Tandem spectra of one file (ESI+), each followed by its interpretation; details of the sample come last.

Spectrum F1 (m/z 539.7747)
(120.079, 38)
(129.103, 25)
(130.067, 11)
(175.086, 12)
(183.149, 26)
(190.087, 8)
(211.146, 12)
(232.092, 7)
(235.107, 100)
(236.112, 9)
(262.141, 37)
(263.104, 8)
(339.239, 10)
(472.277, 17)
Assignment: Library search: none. No confident formula. By mass alone: 129.103 C6H13N2O+. RT 228 s.

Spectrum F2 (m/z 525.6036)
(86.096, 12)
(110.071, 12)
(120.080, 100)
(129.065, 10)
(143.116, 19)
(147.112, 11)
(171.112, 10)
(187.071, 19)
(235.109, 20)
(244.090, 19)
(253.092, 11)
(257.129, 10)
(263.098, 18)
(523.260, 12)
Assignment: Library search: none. No confident formula. By mass alone: 147.112 C6H15N2O2+, 86.096 C5H12N+. RT 234 s.

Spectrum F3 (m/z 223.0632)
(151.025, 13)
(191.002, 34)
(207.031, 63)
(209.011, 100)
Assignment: Reads as metal adduct ion. Estimated probability 0.72. RT 326 s.

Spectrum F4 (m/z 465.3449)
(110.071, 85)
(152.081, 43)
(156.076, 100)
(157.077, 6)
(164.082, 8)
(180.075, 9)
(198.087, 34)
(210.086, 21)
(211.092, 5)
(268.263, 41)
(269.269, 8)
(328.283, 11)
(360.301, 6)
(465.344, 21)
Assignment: Tentatively CCCCCCCCCCCCCCCC(=O)NCCC(=O)NC(Cc1cnc[nH]1)C(=O)O or a related isomer (C25H44N4O4, [M+H]+). Estimated probability 0.50. RT 365 s.
Peak assignments: 110.071 C5H8N3+; 156.076 C6H10N3O2+; 164.082 C8H10N3O+; 198.087 C8H12N3O3+; 210.086 C9H12N3O3+; 268.263 C17H34NO+ loss of C8H11N3O3; 269.269 C15H33N4+ loss of C10H12O4; 360.301 C22H38N3O+ loss of C3H7NO3; 465.344 C25H45N4O4+ (precursor)
Ranked candidates for C25H44N4O4 [M+H]+: CCCCCCCCCCCCCCCC(=O)NCCC(=O)NC(Cc1cnc[nH]1)C(=O)O 0.50; O=CCCCCCCCCCCCCCCCNCCC(=O)NC(Cc1cnc[nH]1)C(=O)O (in silico) 0.03; other 0.47

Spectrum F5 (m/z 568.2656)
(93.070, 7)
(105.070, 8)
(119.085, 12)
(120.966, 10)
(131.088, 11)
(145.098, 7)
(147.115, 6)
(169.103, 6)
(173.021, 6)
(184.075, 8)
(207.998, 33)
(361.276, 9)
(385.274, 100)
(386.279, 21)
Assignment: Probably LPS 20:4, C26H44NO9P, as [M+Na]+. This ion alone may not settle the call. Estimated probability 0.83. RT 395 s.
Peak assignments: 93.070 C7H9+; 105.070 C8H9+; 119.085 C9H11+; 207.998 C3H8NNaO6P+; 361.276 C23H37O3+

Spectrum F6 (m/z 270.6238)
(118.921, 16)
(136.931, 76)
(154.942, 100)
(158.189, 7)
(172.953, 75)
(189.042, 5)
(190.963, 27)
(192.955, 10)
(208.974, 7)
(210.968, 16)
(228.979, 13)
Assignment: Reads as inorganic or metal-containing ion. Estimated probability 0.80. RT 401 s.

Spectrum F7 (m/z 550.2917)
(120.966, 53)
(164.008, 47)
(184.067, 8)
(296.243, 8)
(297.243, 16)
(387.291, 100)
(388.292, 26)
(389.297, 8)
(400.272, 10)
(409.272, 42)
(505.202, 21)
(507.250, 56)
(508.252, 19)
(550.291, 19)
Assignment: Probably LPE 22:5, C27H46NO7P, as [M+Na]+. Estimated probability 0.78. RT 410 s.
Peak assignments: 164.008 C2H8NNaO4P+; 297.243 C18H33O3+; 387.291 C25H39O3+ loss of C2H7NNaO4P; 507.250 C25H41NaO7P+ loss of C2H5N; 550.291 C27H46NNaO7P+ (precursor)

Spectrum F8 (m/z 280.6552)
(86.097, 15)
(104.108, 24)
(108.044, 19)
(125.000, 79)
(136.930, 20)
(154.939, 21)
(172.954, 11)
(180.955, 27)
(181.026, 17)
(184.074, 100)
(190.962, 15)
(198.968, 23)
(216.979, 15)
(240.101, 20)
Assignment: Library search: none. No confident formula. RT 423 s.

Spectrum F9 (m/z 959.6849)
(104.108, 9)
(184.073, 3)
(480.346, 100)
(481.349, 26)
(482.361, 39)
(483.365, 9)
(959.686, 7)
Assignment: Best ion formula, uncertain: C48H101N2O12P2+. Estimated probability 0.63. RT 431 s.
Peak assignments: 104.108 C5H14NO+; 959.686 C48H101N2O12P2+ (precursor)

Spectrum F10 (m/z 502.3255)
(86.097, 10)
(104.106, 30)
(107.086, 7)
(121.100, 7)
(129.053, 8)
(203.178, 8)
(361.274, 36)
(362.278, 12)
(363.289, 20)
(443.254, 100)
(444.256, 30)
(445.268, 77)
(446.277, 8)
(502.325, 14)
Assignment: A weak lead: LPC O-16:1, C24H50NO6P, [M+Na]+. Estimated probability 0.68. RT 433 s.
Peak assignments: 86.097 C5H12N+; 104.106 C5H14NO+; 107.086 C8H11+; 121.100 C9H13+; 129.053 C4H10NaO3+; 443.254 C21H41NaO6P+ loss of C3H9N; 445.268 C21H43NaO6P+ loss of C3H7N; 502.325 C24H50NNaO6P+ (precursor)

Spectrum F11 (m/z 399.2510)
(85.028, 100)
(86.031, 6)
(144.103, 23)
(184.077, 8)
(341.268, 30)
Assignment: Best ion formula, uncertain: C23H36NaO4+. This spectrum alone may not be enough to confirm it. Estimated probability 0.61. RT 438 s.
Peak assignments: 85.028 C4H5O2+

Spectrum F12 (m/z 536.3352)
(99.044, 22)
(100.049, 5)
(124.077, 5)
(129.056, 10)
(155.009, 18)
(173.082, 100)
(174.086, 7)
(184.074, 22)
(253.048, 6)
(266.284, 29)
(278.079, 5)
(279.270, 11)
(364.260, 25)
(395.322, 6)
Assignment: Best ion formula, uncertain: C26H51NO8P+. Estimated probability 0.64. RT 451 s.
Peak assignments: 99.044 C5H7O2+; 129.056 C6H9O3+; 155.009 C3H8O5P+; 173.082 C8H13O4+; 266.284 C18H36N+; 278.079 C10H17NO6P+; 279.270 C19H35O+; 364.260 C18H39NO4P+ loss of C8H12O4

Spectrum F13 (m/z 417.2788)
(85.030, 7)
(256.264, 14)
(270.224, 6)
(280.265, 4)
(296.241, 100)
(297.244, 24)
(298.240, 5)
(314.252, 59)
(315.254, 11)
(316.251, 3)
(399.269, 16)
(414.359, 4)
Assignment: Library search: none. Formula candidates: C21H41N2O4S+ (87% of fragment height). If right, neutral C21H40N2O4S, [M+H]+. Under C21H41N2O4S+: main product ions: 399.269 C21H39N2O3S+, 314.252 C18H36NOS+, 296.241 C18H34NS+, 280.265 C18H34NO+, 270.224 C16H32NS+, 256.264 C16H34NO+. Neutral losses: H2O to 399.269. RT 469 s.

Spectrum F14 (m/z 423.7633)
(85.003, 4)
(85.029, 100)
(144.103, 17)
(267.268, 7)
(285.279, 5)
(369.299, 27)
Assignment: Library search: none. No confident formula. By mass alone: 144.103 C7H14NO2+, 85.029 C4H5O2+. RT 484 s.

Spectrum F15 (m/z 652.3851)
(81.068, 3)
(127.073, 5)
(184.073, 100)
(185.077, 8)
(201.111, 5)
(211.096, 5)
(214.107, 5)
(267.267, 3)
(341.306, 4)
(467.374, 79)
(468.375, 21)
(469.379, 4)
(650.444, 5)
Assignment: C31H59NO11P+; most likely C31H58NO11P as [M+H]+. No structure assigned. Estimated probability 0.84. RT 485 s.
Peak assignments: 201.111 C10H17O4+; 211.096 C11H15O4+; 214.107 C10H16NO4+; 341.306 C21H41O3+; 467.374 C28H51O5+ loss of C3H8NO6P

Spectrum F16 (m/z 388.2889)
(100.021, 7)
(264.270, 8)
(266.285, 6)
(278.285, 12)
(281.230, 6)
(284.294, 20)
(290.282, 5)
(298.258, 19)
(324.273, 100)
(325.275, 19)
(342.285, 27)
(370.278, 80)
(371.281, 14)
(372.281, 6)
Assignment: C21H42NO3S+; most likely C21H41NO3S as [M+H]+. No structure assigned. Estimated probability 0.88. RT 492 s.
Peak assignments: 100.021 C4H6NS+; 264.270 C18H34N+ loss of C3H8O3S; 266.285 C18H36N+ loss of C3H6O3S; 278.285 C19H36N+ loss of C2H6O3S; 281.230 C18H33S+ loss of C3H9NO3; 284.294 C18H38NO+ loss of C3H4O2S; 298.258 C18H36NS+ loss of C3H6O3; 324.273 C20H38NS+ loss of CH2O2 + H2O; 342.285 C20H40NOS+ loss of CH2O2; 370.278 C21H40NO2S+ loss of H2O

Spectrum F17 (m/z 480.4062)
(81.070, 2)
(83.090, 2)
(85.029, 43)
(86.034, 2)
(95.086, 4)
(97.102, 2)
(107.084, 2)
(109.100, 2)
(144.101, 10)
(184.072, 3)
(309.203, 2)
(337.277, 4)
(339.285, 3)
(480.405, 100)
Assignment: Ion formula C29H54NO4+; adduct and structure open. Class: Fatty Acyls. This scan alone may not settle the call. Estimated probability 0.96. RT 499 s.
Peak assignments: 81.070 C6H9+; 85.029 C4H5O2+; 95.086 C7H11+; 480.405 C29H54NO4+ (precursor)

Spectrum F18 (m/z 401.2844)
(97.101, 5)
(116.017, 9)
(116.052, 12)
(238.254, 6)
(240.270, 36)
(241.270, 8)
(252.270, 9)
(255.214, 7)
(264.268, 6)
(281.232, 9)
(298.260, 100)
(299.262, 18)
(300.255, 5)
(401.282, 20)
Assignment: C21H41N2O3S+; most likely C21H40N2O3S as [M+H]+. No structure assigned. Class: Carboxylic acids and derivatives. Estimated probability 0.82. RT 501 s.
Peak assignments: 97.101 C7H13+; 116.017 C4H6NOS+; 116.052 C5H10NS+; 238.254 C16H32N+ loss of C5H9NO3S; 240.270 C16H34N+ loss of C5H7NO3S; 252.270 C17H34N+ loss of C4H7NO3S; 255.214 C16H31S+ loss of C5H10N2O3; 264.268 C18H34N+ loss of C3H7NO3S; 300.255 C17H34NO3+ loss of C4H7NS; 401.282 C21H41N2O3S+ (precursor)
Ranked candidates for C21H40N2O3S [M+H]+: CCCCCCCCCCCCCCCC1NC(C(=O)NCC(=O)O)CS1 (in silico) 0.18; other 0.82

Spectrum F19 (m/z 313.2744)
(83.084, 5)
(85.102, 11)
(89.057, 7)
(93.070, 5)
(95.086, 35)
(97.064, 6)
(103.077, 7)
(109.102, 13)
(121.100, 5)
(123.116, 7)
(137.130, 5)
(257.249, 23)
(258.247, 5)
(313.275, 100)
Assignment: A weak lead: MG 16:0, C19H38O4, [M+H-H2O]+. Estimated probability 0.69. RT 505 s.
Peak assignments: 85.102 C6H13+; 93.070 C7H9+; 95.086 C7H11+; 97.064 C6H9O+; 103.077 C5H11O2+; 109.102 C8H13+; 123.116 C9H15+ loss of C10H22O3; 257.249 C16H33O2+ loss of C3H4O; 313.275 C19H37O3+ (precursor)

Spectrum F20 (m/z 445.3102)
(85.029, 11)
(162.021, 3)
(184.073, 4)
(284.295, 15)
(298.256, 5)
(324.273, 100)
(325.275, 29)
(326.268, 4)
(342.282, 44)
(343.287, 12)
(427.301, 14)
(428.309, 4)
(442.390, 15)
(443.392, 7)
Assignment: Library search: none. Formula candidates: C23H45N2O4S+ (89% of fragment height). Neutral losses: H2O to 427.301. By mass alone: 85.029 C4H5O2+. RT 511 s.

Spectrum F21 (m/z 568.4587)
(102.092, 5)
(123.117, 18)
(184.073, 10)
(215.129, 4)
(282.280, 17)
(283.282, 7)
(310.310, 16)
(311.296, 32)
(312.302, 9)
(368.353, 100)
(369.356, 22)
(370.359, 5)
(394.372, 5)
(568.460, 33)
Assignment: C33H62NO6+; most likely C33H61NO6 as [M+H]+. No structure assigned. Estimated probability 0.82. RT 511 s.
Peak assignments: 102.092 C5H12NO+; 123.117 C9H15+; 215.129 C11H19O4+; 282.280 C18H36NO+; 310.310 C20H40NO+; 311.296 C20H39O2+; 368.353 C23H46NO2+; 568.460 C33H62NO6+ (precursor)
Ranked candidates for C33H61NO6 [M+H]+: CCCCCCCCCCCCCCCCCC(=O)OCCN1C(C)(C)CC(OC(=O)CCC(=O)O)CC1(C)C (in silico) 0.21; other 0.79

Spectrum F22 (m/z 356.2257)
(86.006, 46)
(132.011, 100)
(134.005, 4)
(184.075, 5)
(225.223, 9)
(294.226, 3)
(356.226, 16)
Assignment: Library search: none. Formula candidates: C19H34NO3S+ (82% of fragment height). If right, neutral C19H33NO3S, [M+H]+. Under C19H34NO3S+: main product ions: 132.011 C4H6NO2S+, 86.006 C3H4NS+. RT 527 s.

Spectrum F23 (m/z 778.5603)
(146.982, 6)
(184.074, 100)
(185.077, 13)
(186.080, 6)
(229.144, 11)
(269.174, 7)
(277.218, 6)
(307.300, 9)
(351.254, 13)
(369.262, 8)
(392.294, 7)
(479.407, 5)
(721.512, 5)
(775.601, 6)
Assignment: Probably PE O-36:2;O3, C41H80NO10P, as [M+H]+. Estimated probability 0.73. RT 527 s.
Peak assignments: 229.144 C12H21O4+; 269.174 C15H25O4+; 277.218 C18H29O2+; 307.300 C21H39O+; 351.254 C21H35O4+; 369.262 C21H37O5+; 479.407 C30H55O4+

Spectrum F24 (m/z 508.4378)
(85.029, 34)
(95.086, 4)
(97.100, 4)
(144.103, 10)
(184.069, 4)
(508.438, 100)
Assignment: Best ion formula, uncertain: C31H58NO4+. Class: Fatty Acyls. Estimated probability 0.82. RT 537 s.
Peak assignments: 85.029 C4H5O2+; 95.086 C7H11+; 97.100 C7H13+; 144.103 C7H14NO2+; 508.438 C31H58NO4+ (precursor)

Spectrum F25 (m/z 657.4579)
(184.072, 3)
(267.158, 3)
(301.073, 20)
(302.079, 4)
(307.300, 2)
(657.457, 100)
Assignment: Best ion formula, uncertain: C34H66NaO10+. This ion alone may not settle the call. RT 539 s.

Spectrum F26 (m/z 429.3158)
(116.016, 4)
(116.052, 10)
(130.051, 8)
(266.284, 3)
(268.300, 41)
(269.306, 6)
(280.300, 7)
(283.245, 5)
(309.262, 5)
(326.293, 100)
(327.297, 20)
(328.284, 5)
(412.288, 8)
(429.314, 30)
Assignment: C23H45N2O3S+; most likely C23H44N2O3S as [M+H]+. No structure assigned. Class: Carboxylic acids and derivatives. Estimated probability 0.76. RT 542 s.
Peak assignments: 116.052 C5H10NS+; 130.051 C5H8NO3+; 268.300 C18H38N+ loss of C5H7NO3S; 280.300 C19H38N+ loss of C4H7NO3S; 283.245 C18H35S+ loss of C5H10N2O3; 309.262 C20H37S+ loss of C3H8N2O3; 328.284 C19H38NO3+ loss of C4H7NS; 412.288 C23H42NO3S+ loss of NH3; 429.314 C23H45N2O3S+ (precursor)
Ranked candidates for C23H44N2O3S [M+H]+: CCCCCCCCCCCCCCCCCC1NC(C(=O)NCC(=O)O)CS1 (in silico) 0.10; CCCCCCCCC=CCCCCCCCCNC(CS)C(=O)NCC(=O)O (in silico) 0.07; other 0.83

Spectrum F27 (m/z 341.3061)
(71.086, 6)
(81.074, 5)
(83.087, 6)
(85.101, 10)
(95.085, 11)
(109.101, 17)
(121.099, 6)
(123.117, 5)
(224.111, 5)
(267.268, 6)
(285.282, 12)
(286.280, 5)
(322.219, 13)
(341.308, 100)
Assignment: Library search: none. No confident formula. By mass alone: 123.117 C9H15+, 109.101 C8H13+, 95.085 C7H11+, 85.101 C6H13+, 71.086 C5H11+. RT 546 s.

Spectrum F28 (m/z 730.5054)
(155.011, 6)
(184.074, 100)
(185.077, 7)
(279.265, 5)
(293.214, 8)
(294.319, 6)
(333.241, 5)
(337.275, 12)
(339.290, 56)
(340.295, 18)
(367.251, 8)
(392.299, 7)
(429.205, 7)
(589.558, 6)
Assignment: Best ion formula, uncertain: C39H73NO9P+. Estimated probability 0.76. RT 561 s.
Peak assignments: 155.011 C3H8O5P+; 333.241 C21H33O3+; 337.275 C21H37O3+; 339.290 C21H39O3+; 392.299 C20H42NO6+; 429.205 C21H34O7P+

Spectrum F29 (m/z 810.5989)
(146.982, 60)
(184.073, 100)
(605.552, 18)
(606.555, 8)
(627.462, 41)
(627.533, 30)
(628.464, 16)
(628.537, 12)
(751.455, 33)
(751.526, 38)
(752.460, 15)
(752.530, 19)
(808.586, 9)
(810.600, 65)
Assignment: Ion formula C44H86NNaO8P+; adduct and structure open. This scan alone may not settle the call. Estimated probability 0.93. RT 569 s.
Peak assignments: 146.982 C2H5NaO4P+; 751.526 C41H77NaO8P+ loss of C3H9N; 810.600 C44H86NNaO8P+ (precursor)

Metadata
Source given for the study: food metagenome
MS platform: maXis
Method: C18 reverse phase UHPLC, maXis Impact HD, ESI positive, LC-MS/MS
Extract: ethanol-water (19:1)
Material: bovine Marchigiana
Title: GFOP - Food - Italy - Italy plate1
